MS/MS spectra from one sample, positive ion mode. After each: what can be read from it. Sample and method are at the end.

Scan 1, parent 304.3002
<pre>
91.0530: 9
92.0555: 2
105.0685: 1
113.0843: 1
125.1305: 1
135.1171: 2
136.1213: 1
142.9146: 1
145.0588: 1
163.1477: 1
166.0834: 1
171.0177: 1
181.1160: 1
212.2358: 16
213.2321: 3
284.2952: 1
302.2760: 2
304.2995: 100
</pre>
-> Tentatively Benzododecinium, CCCCCCCCCCCC[N+](C)(C)Cc1ccccc1 or a related isomer (C21H38N, [M]+). Class: Benzene and substituted derivatives. A better scan would help confirm this. Eluted at 5.6 min.
Peak formulas, by exact mass: m/z 304.2995 C21H38N+ precursor; m/z 212.2358 C14H30N+; m/z 163.1477 C12H19+; m/z 105.0685 C8H9+; m/z 91.0530 C7H7+
Structure candidates for C21H38N [M]+, most likely first: Benzododecinium, CCCCCCCCCCCC[N+](C)(C)Cc1ccccc1, p=52%; something else, p=48%

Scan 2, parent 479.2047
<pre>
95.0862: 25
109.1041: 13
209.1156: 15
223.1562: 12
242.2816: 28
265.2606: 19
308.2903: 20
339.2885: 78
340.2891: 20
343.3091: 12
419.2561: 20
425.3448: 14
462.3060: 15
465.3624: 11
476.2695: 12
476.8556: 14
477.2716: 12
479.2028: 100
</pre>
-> Tentative composition C26H32NaO7+. This ion alone may not settle the call. Some main peaks are unassigned, so the spectrum may be mixed. Eluted at 5.9 min.

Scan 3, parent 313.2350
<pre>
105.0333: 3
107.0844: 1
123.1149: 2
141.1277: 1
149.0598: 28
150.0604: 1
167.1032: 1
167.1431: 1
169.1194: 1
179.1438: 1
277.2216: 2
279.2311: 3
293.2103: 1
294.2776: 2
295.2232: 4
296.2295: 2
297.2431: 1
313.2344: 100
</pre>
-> Tentative composition C18H33O4+. A better scan would help confirm this. Eluted at 5.6 min.
Peak formulas, by exact mass: m/z 313.2344 C18H33O4+ precursor; m/z 149.0598 C9H9O2+; m/z 107.0844 C8H11+; m/z 105.0333 C7H5O+

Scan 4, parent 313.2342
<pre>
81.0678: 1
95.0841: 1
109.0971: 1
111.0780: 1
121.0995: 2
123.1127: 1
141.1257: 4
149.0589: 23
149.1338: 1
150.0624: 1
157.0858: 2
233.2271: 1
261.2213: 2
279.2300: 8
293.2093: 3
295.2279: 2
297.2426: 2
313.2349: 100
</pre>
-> Ion formula C16H34NaO4+; adduct and structure open. This ion alone may not settle the call. Eluted at 5.5 min.

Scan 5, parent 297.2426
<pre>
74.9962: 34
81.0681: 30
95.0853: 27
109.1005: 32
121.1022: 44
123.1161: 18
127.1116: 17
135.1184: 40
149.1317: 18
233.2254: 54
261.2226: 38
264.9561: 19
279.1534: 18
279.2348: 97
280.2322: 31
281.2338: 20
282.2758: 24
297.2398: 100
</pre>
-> Ion formula C18H33O3+; adduct and structure open. Eluted at 5.5 min.

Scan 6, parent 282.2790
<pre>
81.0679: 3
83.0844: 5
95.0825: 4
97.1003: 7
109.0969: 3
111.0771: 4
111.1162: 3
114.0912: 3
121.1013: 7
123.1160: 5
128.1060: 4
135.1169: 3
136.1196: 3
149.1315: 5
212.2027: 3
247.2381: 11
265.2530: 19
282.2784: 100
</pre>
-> Ion formula C18H36NO+; adduct and structure open. Eluted at 5.7 min.

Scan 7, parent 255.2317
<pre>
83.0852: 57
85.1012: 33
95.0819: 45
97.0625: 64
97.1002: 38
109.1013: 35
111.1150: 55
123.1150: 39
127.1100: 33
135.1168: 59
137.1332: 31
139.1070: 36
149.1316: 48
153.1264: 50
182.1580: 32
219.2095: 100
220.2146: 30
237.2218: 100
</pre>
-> Ion formula C16H31O2+; adduct and structure open. Some main peaks are unassigned, so the spectrum may be mixed. Eluted at 5.6 min.

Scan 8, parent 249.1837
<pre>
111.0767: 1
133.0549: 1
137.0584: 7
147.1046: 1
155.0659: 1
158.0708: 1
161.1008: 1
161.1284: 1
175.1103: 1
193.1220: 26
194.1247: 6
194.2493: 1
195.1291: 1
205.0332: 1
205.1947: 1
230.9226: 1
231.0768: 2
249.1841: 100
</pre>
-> Tentative composition C16H25O2+. A better scan would help confirm this. Eluted at 5.8 min.
Peak formulas, by exact mass: m/z 249.1841 C16H25O2+ precursor; m/z 205.1947 C15H25+; m/z 193.1220 C12H17O2+; m/z 175.1103 C12H15O+; m/z 137.0584 C8H9O2+
Structure candidates for C16H24O2 [M+H]+, most likely first: 2,2-dimethyl-6-pentyl-3,4-dihydrochromen-7-ol, CCCCCc1cc2c(cc1O)OC(C)(C)CC2, p=16%; 2-tert-butyl-5-cyclohexylbenzene-1,4-diol, CC(C)(C)c1cc(O)c(C2CCCCC2)cc1O, p=3%; 2,2,4,5-tetramethyl-8-propyl-3,4-dihydrochromen-7-ol, CCCc1c(O)cc(C)c2c1OC(C)(C)CC2C, p=3%; something else, p=78%

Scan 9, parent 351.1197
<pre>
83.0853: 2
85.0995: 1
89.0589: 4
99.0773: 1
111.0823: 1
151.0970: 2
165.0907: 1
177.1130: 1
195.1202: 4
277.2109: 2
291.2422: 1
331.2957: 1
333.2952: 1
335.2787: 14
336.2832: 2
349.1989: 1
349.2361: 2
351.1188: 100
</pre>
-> Ion formula C19H20NaO5+; adduct and structure open. This ion alone may not settle the call. Eluted at 5.6 min.

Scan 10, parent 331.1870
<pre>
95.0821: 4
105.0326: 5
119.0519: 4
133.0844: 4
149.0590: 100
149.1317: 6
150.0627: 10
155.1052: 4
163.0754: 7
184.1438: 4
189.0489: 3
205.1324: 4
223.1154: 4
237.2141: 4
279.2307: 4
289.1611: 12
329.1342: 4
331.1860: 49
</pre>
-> Tentative composition C18H28NaO4+. A better scan would help confirm this. Eluted at 5.6 min.
Peak formulas, by exact mass: m/z 331.1860 C18H28NaO4+ precursor; m/z 163.0754 C10H11O2+; m/z 149.1317 C11H17+; m/z 149.0590 C9H9O2+; m/z 105.0326 C7H5O+

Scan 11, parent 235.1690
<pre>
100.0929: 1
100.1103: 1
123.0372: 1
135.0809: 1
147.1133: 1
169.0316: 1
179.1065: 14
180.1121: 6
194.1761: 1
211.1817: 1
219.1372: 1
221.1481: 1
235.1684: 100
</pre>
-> Tentatively 3,5-Ditert-butyl-4-hydroxybenzaldehyde, CC(C)(C)c1cc(C=O)cc(C(C)(C)C)c1O (C15H22O2, [M+H]+). A better scan would help confirm this. Eluted at 5.7 min.
Peak formulas, by exact mass: m/z 235.1684 C15H23O2+ precursor; m/z 219.1372 C14H19O2+; m/z 179.1065 C11H15O2+
Structure candidates for C15H22O2 [M+H]+, most likely first: 3,5-Ditert-butyl-4-hydroxybenzaldehyde, CC(C)(C)c1cc(C=O)cc(C(C)(C)C)c1O, p=68%; 3,5-Di-tert-butylsalicylaldehyde, CC(C)(C)c1cc(C=O)c(O)c(C(C)(C)C)c1, p=17%; something else, p=15%

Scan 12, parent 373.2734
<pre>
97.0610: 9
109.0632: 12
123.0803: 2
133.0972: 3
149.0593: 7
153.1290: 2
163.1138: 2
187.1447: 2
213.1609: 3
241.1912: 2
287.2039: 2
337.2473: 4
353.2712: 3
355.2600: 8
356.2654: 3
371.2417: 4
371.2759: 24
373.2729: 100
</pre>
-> Ion formula C24H37O3+; adduct and structure open. Eluted at 5.8 min.

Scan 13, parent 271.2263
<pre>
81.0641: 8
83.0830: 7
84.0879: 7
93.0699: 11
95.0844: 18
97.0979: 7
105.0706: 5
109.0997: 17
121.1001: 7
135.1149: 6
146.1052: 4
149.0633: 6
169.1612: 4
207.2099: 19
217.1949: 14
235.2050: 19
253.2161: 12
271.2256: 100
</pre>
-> Ion formula C16H31O3+; adduct and structure open. Eluted at 5.7 min.

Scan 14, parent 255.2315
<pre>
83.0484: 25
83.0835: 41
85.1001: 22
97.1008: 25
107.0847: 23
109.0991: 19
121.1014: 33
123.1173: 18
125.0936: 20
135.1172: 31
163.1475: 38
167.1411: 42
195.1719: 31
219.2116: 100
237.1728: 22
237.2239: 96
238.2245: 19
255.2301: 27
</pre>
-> Ion formula C16H31O2+; adduct and structure open. A better scan would help confirm this. Eluted at 5.6 min.

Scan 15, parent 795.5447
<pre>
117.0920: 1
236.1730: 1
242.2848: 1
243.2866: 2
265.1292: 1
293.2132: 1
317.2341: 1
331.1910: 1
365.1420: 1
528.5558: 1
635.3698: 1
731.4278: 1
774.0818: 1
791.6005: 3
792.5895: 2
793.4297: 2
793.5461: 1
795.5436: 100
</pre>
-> Tentative composition C39H80NaO14+. This ion alone may not settle the call. Eluted at 5.8 min.

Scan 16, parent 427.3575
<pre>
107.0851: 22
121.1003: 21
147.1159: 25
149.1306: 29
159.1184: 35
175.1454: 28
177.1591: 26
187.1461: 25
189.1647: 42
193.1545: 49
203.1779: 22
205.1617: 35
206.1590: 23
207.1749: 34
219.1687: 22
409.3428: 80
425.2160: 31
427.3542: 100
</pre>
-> Ion formula C29H47O2+; adduct and structure open. A better scan would help confirm this. Eluted at 5.8 min.

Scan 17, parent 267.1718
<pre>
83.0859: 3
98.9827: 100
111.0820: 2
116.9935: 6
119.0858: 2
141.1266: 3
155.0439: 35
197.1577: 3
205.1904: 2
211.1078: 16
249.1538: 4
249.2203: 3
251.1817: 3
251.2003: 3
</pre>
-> Neutral losses: C4H8 to 211.1078. Eluted at 5.7 min.

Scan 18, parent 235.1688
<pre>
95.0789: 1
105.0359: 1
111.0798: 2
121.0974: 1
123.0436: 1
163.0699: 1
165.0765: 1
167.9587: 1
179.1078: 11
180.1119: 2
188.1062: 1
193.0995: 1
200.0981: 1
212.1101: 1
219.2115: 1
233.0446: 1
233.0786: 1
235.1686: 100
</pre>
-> Ion C15H23O2+, likely [M+H]+ of C15H22O2; structure open. Eluted at 5.7 min.

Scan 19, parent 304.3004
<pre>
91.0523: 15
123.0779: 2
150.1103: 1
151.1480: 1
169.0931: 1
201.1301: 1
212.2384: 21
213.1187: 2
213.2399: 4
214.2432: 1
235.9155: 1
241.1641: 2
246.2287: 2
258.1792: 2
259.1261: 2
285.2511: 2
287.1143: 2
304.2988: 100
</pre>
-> Ion formula C21H38N+; adduct and structure open. Eluted at 5.6 min.

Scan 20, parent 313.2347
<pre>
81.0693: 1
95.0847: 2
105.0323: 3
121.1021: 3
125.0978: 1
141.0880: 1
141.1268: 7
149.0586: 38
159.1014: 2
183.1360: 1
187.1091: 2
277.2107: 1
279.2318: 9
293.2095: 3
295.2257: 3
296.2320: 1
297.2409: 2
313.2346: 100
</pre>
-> Ion formula C16H34NaO4+; adduct and structure open. This ion alone may not settle the call. Eluted at 5.5 min.

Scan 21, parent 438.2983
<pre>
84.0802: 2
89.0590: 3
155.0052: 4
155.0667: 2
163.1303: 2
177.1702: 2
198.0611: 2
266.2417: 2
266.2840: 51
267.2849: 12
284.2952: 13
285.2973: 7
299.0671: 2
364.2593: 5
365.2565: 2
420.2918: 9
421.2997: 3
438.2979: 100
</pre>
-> Tentatively the lipid LPE O-16:1 (C21H44NO6P, [M+H]+). A better scan would help confirm this. Eluted at 5.9 min.
Peak formulas, by exact mass: m/z 438.2979 C21H45NO6P+ precursor; m/z 364.2593 C18H39NO4P+; m/z 266.2840 C18H36N+

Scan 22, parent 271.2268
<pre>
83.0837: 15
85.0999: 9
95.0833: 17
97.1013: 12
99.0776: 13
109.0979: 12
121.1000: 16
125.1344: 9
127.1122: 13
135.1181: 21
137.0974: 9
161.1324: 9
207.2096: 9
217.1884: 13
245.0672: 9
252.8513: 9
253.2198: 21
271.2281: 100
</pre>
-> Neutral losses: CH2O2 + H2O to 207.2096. Low-mass fragments fit 97.1013 C7H13+, 85.0999 C6H13+. Eluted at 5.8 min.

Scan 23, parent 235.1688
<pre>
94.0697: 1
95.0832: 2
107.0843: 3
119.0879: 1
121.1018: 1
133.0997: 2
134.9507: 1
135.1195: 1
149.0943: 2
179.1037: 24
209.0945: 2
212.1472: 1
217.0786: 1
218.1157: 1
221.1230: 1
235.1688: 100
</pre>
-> Tentative composition C15H23O2+. Eluted at 5.8 min.

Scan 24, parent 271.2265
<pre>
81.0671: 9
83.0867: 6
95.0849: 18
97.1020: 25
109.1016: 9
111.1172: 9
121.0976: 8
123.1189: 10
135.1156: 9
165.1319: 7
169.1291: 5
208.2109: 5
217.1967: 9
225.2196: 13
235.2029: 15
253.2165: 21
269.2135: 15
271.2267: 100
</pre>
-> Tentative composition C16H31O3+. Eluted at 5.8 min.

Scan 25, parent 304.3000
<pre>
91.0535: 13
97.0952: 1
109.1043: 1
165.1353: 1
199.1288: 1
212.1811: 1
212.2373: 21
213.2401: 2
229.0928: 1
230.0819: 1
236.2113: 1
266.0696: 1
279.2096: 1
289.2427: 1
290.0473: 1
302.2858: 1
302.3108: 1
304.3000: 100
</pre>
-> Ion formula C21H38N+; adduct and structure open. A better scan would help confirm this. Eluted at 5.6 min.

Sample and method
Source: Homo sapiens
MS platform: maXis
Preparation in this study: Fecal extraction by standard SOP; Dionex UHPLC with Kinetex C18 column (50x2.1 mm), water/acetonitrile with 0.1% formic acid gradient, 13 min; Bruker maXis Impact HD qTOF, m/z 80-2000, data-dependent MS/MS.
Run details: material: feces
Data set: Danone fermentation study
Tags: fecal, fermentation, fermented foods
Repository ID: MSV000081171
